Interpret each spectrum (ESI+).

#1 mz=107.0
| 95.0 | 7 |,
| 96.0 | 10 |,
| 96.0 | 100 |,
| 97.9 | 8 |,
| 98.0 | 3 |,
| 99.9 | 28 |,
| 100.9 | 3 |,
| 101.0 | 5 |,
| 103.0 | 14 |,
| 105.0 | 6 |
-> Reads as inorganic or metal-containing ion. A better scan would help confirm this. Observed at 18.9 min.

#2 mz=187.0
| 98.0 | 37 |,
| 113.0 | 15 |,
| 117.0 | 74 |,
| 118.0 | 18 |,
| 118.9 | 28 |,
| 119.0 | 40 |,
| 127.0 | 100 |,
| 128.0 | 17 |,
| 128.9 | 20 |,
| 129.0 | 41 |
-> Reads as inorganic or metal-containing ion. Observed at 18.9 min.

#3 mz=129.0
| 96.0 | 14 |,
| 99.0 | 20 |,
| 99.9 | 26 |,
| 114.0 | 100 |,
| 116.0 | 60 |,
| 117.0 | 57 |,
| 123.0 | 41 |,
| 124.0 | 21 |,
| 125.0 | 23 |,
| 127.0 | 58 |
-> Reads as inorganic or metal-containing ion. Observed at 18.9 min.

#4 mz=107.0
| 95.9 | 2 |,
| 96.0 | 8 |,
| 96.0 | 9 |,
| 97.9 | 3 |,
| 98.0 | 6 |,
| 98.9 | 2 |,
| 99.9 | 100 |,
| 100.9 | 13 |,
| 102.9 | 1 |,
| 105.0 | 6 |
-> Reads as inorganic or metal-containing ion. Observed at 19.0 min.

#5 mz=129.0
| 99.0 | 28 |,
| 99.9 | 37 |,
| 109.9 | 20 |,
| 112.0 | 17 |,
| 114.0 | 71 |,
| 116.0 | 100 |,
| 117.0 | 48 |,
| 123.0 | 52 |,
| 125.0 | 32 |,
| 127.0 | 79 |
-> Reads as inorganic or metal-containing ion. Observed at 19.1 min.

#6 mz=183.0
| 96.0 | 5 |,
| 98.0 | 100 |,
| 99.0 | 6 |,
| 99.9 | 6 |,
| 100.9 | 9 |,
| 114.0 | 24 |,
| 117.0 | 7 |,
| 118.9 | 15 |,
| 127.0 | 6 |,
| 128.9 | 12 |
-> Reads as inorganic or metal-containing ion. Observed at 19.2 min.

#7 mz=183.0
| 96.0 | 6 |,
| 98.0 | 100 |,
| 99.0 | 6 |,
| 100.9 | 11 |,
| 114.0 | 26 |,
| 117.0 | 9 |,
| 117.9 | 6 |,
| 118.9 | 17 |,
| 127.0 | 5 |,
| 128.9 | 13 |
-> Reads as inorganic or metal-containing ion. Observed at 19.2 min.

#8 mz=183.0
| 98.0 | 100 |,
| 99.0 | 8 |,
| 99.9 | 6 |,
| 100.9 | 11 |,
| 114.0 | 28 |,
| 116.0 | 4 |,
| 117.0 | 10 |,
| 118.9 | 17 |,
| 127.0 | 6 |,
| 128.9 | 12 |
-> Reads as inorganic or metal-containing ion. Observed at 19.3 min.

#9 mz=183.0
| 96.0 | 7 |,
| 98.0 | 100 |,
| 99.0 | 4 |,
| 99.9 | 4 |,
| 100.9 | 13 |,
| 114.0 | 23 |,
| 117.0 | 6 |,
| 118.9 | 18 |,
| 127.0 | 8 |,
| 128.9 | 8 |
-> Reads as inorganic or metal-containing ion. Observed at 19.4 min.

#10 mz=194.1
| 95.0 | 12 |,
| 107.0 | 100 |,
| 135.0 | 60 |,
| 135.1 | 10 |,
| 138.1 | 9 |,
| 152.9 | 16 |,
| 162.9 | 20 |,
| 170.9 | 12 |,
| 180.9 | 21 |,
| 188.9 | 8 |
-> Tentative composition C11H16NO2+. Observed at 19.4 min.

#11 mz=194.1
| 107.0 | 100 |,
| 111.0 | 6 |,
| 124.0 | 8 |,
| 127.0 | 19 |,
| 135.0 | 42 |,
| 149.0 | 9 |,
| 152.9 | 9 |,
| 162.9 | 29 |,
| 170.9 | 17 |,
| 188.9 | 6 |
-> Tentative composition C11H16NO2+. Observed at 19.4 min.

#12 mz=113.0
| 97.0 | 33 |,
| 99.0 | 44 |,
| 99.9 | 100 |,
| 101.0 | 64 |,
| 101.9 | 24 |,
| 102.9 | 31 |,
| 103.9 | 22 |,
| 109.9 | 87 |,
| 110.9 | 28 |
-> Reads as inorganic or metal-containing ion. Observed at 19.5 min.

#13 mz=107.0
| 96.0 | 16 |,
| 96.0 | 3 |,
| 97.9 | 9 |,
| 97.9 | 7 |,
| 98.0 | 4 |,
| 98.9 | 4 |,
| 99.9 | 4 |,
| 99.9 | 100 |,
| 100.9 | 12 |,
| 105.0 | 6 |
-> Reads as inorganic or metal-containing ion. Observed at 19.5 min.

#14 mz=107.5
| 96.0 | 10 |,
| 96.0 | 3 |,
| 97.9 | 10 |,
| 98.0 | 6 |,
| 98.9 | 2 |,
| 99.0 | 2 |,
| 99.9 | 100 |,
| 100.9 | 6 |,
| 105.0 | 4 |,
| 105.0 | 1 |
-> Reads as inorganic or metal-containing ion. Observed at 19.6 min.

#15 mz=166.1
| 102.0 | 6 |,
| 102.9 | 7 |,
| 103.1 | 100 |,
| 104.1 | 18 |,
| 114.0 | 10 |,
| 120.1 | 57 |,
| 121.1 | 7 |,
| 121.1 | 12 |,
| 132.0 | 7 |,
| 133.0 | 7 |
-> Ion C9H12NO2+, likely [M+H]+ of C9H11NO2; structure open. Observed at 19.7 min.
Possible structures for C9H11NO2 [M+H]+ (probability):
- 30% Phenylalanine, NC(Cc1ccccc1)C(=O)O
- 70% something else

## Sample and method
MS platform: compact
Study design: Wild type and laeA regulator mutant Penicillium solitum were grown on cheese curd agar and extracted with acetonitrile. The design compares the secondary metabolite profiles of the mutant with wild type, with an uninoculated agar control.
Run type: blank
Method: LC-MS/MS, Bruker compact
Title: 20200304 WT laeA P.solitum extracts
MassIVE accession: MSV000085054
